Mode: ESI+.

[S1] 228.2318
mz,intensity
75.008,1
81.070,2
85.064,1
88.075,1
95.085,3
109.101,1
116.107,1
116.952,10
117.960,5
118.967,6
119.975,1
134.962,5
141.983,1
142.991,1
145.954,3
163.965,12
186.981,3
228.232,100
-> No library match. Formula: undetermined. By mass alone: 116.107 C6H14NO+, 88.075 C4H10NO+, 85.064 C5H9O+. Retention time: 645 s.

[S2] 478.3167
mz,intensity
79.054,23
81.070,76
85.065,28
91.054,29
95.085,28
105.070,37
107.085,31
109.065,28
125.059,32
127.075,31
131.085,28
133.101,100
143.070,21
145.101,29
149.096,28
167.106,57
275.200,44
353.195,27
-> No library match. Formula: undetermined. By mass alone: 167.106 C10H15O2+, 127.075 C7H11O2+, 125.059 C7H9O2+, 107.085 C8H11+, 105.070 C8H9+, 95.085 C7H11+, 91.054 C7H7+, 81.070 C6H9+. Retention time: 622 s.

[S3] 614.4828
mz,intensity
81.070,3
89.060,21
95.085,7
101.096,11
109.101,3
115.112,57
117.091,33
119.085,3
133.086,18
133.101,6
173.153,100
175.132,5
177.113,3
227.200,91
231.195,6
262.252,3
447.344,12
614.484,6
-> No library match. Formula: undetermined. By mass alone: 173.153 C10H21O2+, 117.091 C6H13O2+, 115.112 C7H15O+, 101.096 C6H13O+, 95.085 C7H11+, 89.060 C4H9O2+. Retention time: 645 s.

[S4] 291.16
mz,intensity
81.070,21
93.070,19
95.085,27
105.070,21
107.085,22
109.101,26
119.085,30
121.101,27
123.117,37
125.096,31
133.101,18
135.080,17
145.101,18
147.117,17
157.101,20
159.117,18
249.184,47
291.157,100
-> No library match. Formula: undetermined. By mass alone: 125.096 C8H13O+, 123.117 C9H15+, 121.101 C9H13+, 119.085 C9H11+, 109.101 C8H13+, 107.085 C8H11+, 95.085 C7H11+, 81.070 C6H9+. Retention time: 631 s.

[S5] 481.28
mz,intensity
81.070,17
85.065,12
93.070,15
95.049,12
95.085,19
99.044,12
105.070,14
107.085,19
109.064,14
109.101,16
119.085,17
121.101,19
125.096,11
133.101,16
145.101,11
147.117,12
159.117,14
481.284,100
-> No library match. Formula: undetermined. By mass alone: 121.101 C9H13+, 119.085 C9H11+, 109.101 C8H13+, 107.085 C8H11+, 105.070 C8H9+, 95.085 C7H11+, 93.070 C7H9+, 81.070 C6H9+. Retention time: 637 s.

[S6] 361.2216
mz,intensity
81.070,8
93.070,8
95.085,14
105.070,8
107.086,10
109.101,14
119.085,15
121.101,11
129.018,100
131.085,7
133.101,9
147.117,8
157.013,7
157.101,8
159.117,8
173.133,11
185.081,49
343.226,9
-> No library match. Formula: undetermined. By mass alone: 173.133 C13H17+, 129.018 C5H5O4+, 121.101 C9H13+, 119.085 C9H11+, 109.101 C8H13+, 107.086 C8H11+, 105.070 C8H9+, 95.085 C7H11+. Retention time: 633 s.

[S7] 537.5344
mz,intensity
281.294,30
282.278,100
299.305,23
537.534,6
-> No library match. Formula: undetermined. Retention time: 646 s.

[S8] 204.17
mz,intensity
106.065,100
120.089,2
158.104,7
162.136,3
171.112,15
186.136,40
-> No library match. Formula: undetermined. Retention time: 622 s.

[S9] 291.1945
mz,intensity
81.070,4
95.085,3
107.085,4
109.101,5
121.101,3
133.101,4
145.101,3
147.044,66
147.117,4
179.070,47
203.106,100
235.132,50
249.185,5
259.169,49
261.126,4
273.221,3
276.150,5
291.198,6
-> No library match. Formula: undetermined. Retention time: 642 s.

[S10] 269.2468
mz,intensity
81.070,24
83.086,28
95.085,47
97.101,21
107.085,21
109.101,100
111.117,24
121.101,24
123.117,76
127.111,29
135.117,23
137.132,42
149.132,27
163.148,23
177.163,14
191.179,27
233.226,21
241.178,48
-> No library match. Formula: undetermined. By mass alone: 137.132 C10H17+, 127.111 C8H15O+, 123.117 C9H15+, 111.117 C8H15+, 109.101 C8H13+, 95.085 C7H11+, 83.086 C6H11+, 81.070 C6H9+. Retention time: 631 s.

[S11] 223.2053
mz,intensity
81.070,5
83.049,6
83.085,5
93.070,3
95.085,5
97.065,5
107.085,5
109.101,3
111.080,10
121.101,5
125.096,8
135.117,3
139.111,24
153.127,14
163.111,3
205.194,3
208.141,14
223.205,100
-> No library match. Formula: undetermined. By mass alone: 153.127 C10H17O+, 139.111 C9H15O+, 125.096 C8H13O+, 121.101 C9H13+, 111.080 C7H11O+, 97.065 C6H9O+, 83.085 C6H11+, 83.049 C5H7O+. Retention time: 645 s.

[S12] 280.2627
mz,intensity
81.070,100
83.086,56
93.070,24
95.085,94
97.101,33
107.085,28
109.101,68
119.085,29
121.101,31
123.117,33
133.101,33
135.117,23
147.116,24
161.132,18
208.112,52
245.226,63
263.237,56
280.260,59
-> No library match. Formula: undetermined. By mass alone: 123.117 C9H15+, 121.101 C9H13+, 109.101 C8H13+, 107.085 C8H11+, 97.101 C7H13+, 95.085 C7H11+, 83.086 C6H11+, 81.070 C6H9+. Retention time: 649 s.

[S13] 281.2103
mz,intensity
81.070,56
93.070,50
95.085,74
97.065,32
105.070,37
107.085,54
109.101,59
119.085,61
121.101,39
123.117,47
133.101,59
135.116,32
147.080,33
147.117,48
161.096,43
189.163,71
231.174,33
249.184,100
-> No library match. Formula: undetermined. By mass alone: 147.117 C11H15+, 123.117 C9H15+, 119.085 C9H11+, 109.101 C8H13+, 107.085 C8H11+, 95.085 C7H11+, 93.070 C7H9+, 81.070 C6H9+. Retention time: 643 s.

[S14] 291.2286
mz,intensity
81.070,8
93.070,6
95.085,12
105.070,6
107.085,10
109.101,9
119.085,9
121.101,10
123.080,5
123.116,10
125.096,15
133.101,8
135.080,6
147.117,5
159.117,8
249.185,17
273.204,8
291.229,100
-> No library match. Formula: undetermined. By mass alone: 125.096 C8H13O+, 123.116 C9H15+, 109.101 C8H13+, 95.085 C7H11+, 81.070 C6H9+. Retention time: 631 s.

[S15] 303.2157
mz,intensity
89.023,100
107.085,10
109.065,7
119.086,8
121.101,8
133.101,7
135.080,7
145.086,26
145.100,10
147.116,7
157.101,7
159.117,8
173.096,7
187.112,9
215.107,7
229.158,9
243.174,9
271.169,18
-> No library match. Formula: undetermined. By mass alone: 159.117 C12H15+, 157.101 C12H13+, 147.116 C11H15+, 121.101 C9H13+, 119.086 C9H11+, 107.085 C8H11+, 89.023 C3H5O3+. Retention time: 649 s.
